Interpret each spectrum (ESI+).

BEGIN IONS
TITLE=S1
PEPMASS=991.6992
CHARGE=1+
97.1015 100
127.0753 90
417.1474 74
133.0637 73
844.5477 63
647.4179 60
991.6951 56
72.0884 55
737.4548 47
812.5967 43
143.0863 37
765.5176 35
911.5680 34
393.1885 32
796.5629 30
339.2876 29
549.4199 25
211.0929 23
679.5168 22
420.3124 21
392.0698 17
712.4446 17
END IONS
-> Fragments with one fitting formula: 127.0753 C7H11O2+, 97.1015 C7H13+. No confident formula. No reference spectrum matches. Elutes at 796 s.

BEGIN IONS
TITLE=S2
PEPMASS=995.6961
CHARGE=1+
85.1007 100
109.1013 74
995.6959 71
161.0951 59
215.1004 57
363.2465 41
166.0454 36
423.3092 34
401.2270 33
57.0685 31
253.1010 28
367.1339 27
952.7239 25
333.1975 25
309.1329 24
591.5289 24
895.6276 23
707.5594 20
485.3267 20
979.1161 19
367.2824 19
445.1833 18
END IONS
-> Tentatively the lipid PI 47:4 (C56H101O13P, [M+H-H2O]+). Elutes at 795 s.
Assigned peaks: 995.6959 = C56H100O12P+ (precursor); 591.5289 = C38H71O4+; 423.3092 = C25H43O5+; 401.2270 = C17H38O8P+; 367.2824 = C22H39O4+; 367.1339 = C11H28O11P+; 309.1329 = C16H21O6+; 253.1010 = C20H13+; 161.0951 = C11H13O+; 109.1013 = C8H13+; 85.1007 = C6H13+

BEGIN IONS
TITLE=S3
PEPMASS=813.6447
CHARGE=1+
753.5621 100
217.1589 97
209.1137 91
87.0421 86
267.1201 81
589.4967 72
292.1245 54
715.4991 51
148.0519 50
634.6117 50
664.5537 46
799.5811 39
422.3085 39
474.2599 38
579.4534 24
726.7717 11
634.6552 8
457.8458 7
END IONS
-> Ion formula probably C45H90NaO10+. Another ion of the same compound would help confirm this. Elutes at 793 s.

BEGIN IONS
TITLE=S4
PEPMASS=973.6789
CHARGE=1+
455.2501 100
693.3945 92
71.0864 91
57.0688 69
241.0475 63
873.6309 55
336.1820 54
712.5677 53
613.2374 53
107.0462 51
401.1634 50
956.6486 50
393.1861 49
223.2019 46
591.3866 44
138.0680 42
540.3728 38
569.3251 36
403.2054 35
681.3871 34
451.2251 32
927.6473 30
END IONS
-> Losses from the precursor: NH3 to 956.6486. Fragments with one fitting formula: 57.0688 C4H9+. No confident formula. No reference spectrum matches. Elutes at 776 s.

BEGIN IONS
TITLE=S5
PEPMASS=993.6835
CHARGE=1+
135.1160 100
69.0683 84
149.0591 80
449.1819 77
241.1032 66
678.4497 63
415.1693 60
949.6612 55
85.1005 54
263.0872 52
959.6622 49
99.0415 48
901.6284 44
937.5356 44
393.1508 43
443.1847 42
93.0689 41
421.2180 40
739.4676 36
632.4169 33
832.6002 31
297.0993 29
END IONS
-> Fragments with one fitting formula: 135.1160 C10H15+, 93.0689 C7H9+, 85.1005 C6H13+. No confident formula. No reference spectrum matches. Elutes at 783 s.

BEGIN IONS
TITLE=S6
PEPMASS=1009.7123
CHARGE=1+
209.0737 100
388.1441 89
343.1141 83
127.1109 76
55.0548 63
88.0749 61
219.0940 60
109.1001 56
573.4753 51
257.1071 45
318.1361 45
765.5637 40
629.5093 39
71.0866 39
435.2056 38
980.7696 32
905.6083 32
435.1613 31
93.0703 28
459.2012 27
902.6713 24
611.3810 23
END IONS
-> Fragments with one fitting formula: 109.1001 C8H13+, 93.0703 C7H9+, 88.0749 C4H10NO+, 55.0548 C4H7+. No confident formula. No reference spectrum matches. Elutes at 802 s.

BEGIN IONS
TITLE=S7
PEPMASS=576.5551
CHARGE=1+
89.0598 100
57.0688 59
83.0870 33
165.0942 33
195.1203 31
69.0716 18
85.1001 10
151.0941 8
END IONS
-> Likely formula C34H70O5 ([M+NH4]+, ion C34H74NO5+). Elutes at 805 s.
Assigned peaks: 85.1001 = C6H13+; 57.0688 = C4H9+
Candidates for C34H70O5 [M+NH4]+, with the chance of each: CCCCCCCCCCCCCOCCOCCOCCOCCOCCCCCCCCCCCCC (0.42); 1-[2-[2-[2-(2-decoxyethoxy)ethoxy]ethoxy]ethoxy]hexadecane, CCCCCCCCCCCCCCCCOCCOCCOCCOCCOCCCCCCCCCC (0.06); something else (0.52)

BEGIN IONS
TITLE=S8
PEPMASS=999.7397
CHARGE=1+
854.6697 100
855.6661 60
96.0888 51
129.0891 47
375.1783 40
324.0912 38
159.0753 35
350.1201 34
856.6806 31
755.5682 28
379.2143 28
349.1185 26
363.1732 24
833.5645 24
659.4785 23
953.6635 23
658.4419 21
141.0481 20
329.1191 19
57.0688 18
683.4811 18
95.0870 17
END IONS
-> Fragments with one fitting formula: 159.0753 C6H11N2O3+, 57.0688 C4H9+. No confident formula. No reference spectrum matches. Elutes at 816 s.

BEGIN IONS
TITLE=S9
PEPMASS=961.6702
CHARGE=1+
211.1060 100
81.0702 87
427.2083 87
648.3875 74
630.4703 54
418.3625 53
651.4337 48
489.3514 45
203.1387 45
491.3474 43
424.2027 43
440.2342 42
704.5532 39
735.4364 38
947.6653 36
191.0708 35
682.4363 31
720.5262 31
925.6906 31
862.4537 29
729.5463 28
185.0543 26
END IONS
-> Losses from the precursor: HCl to 925.6906. Fragments with one fitting formula: 81.0702 C6H9+. No confident formula. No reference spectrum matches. Elutes at 788 s.

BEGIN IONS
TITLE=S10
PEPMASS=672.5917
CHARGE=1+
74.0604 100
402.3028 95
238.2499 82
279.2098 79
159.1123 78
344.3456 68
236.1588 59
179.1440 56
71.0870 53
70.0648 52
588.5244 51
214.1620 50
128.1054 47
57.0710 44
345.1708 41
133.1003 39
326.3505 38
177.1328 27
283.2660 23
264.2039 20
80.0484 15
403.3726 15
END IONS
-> Fragments with one fitting formula: 133.1003 C10H13+, 80.0484 C5H6N+, 74.0604 C3H8NO+, 70.0648 C4H8N+. Commonly read as 70.0648 (proline immonium), though other structures fit. No confident formula. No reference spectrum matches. Elutes at 801 s.

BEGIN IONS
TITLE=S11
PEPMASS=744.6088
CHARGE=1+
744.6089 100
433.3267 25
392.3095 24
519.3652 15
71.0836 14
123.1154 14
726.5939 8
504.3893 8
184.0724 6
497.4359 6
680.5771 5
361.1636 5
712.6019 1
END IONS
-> Losses from the precursor: H2O to 726.5939. Fragments with one fitting formula: 123.1154 C9H15+. No confident formula. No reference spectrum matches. Elutes at 790 s.

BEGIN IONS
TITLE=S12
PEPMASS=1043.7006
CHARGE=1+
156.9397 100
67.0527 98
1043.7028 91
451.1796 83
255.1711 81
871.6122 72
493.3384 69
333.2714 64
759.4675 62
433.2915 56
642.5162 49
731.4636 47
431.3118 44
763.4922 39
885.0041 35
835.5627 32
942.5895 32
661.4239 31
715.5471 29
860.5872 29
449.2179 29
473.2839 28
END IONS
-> No confident formula. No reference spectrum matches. Elutes at 774 s.

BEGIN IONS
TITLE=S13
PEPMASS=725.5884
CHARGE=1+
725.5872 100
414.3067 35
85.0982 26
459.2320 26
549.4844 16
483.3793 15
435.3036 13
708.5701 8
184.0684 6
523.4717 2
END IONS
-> Ion formula probably C41H82NaO8+. Another ion of the same compound would help confirm this. Elutes at 817 s.

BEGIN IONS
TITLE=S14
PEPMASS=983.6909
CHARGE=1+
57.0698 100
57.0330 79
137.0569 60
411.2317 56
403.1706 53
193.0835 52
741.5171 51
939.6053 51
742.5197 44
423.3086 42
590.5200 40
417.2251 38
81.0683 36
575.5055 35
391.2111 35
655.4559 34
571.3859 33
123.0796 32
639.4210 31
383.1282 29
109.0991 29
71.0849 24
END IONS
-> Fragments with one fitting formula: 71.0849 C5H11+, 57.0698 C4H9+, 57.0330 C3H5O+. No confident formula. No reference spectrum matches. Elutes at 793 s.

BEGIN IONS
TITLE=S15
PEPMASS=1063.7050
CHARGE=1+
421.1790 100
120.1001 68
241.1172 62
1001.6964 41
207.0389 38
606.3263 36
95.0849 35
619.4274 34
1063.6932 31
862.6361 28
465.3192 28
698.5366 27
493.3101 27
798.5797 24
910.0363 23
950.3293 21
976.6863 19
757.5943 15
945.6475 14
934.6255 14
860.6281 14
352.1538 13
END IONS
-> Fragments with one fitting formula: 95.0849 C7H11+. No confident formula. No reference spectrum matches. Elutes at 810 s.

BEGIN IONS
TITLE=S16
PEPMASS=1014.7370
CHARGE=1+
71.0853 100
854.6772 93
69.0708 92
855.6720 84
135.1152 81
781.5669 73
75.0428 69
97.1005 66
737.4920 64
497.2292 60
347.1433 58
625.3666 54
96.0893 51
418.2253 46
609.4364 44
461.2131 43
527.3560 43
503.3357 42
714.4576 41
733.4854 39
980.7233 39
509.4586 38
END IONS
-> Fragments with one fitting formula: 97.1005 C7H13+, 75.0428 C3H7O2+, 71.0853 C5H11+. No confident formula. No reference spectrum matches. Elutes at 815 s.

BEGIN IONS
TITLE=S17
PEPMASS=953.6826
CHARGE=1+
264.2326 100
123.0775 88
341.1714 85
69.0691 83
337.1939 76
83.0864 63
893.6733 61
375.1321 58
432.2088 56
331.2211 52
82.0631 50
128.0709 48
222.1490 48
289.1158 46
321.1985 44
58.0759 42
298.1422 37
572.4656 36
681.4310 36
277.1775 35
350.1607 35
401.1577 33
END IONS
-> Fragments with one fitting formula: 128.0709 C6H10NO2+, 69.0691 C5H9+. No confident formula. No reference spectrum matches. Elutes at 798 s.

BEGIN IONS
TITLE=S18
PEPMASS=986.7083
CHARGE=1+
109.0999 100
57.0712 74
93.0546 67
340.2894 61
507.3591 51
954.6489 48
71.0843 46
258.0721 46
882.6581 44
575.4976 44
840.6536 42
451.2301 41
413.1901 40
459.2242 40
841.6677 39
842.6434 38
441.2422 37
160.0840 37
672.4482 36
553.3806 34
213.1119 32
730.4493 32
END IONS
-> Fragments with one fitting formula: 109.0999 C8H13+, 93.0546 C3H9O3+, 71.0843 C5H11+. No confident formula. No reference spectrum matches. Elutes at 794 s.

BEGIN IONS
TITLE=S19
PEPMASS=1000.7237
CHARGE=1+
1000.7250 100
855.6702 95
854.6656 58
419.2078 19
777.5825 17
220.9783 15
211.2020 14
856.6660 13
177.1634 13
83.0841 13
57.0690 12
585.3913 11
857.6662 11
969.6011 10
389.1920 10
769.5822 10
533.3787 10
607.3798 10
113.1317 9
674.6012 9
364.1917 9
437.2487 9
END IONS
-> Losses from the precursor: C6H10O4 to 854.6656. Fragments with one fitting formula: 113.1317 C8H17+, 57.0690 C4H9+. No confident formula. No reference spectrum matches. Elutes at 800 s.

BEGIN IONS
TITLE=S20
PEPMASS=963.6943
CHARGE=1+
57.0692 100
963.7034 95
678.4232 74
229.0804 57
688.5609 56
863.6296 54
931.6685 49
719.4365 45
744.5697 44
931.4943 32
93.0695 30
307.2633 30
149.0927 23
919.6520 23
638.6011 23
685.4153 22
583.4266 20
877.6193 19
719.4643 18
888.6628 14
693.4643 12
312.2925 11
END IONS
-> Fragments with one fitting formula: 93.0695 C7H9+, 57.0692 C4H9+. No confident formula. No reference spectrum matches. Elutes at 806 s.

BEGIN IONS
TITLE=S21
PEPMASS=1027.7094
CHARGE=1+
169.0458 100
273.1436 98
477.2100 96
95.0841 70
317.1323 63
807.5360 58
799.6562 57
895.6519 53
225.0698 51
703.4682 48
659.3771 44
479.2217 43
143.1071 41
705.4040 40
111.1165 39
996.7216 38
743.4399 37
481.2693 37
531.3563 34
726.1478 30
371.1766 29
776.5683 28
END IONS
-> Fragments with one fitting formula: 111.1165 C8H15+. No confident formula. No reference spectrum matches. Elutes at 781 s.

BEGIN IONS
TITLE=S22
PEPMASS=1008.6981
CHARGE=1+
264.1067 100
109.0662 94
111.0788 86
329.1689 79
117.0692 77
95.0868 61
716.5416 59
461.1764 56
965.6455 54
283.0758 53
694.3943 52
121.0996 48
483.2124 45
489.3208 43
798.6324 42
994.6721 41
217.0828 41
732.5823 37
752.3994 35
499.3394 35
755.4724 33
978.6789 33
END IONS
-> Losses from the precursor: CH2O to 978.6789. Fragments with one fitting formula: 117.0692 C9H9+. No confident formula. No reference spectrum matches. Elutes at 777 s.

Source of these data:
Organism: Tunicata
Mass spectrometer: 6545 Q-TOF LC/MS
Preparation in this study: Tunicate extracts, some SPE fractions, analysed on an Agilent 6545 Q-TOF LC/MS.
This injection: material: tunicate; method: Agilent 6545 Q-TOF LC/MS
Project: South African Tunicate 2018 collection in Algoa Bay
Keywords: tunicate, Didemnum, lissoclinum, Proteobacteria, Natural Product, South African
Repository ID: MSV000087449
